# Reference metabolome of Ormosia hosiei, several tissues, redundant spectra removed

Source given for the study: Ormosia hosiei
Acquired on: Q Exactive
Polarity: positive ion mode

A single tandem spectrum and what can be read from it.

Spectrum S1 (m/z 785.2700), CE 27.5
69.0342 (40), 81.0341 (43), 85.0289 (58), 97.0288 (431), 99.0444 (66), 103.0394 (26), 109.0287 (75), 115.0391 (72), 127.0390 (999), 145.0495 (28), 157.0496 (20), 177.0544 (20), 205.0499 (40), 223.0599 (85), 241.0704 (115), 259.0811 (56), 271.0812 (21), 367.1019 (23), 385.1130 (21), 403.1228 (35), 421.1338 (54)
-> Tentative composition C32H49O22+.
Peak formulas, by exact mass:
m/z 69.0342 C4H5O+
m/z 81.0341 C5H5O+
m/z 85.0289 C4H5O2+
m/z 97.0288 C5H5O2+
m/z 99.0444 C5H7O2+
m/z 109.0287 C6H5O2+
m/z 115.0391 C5H7O3+
m/z 127.0390 C6H7O3+
m/z 205.0499 C11H9O4+
m/z 223.0599 C11H11O5+
m/z 241.0704 C11H13O6+
m/z 259.0811 C11H15O7+
m/z 421.1338 C17H25O12+
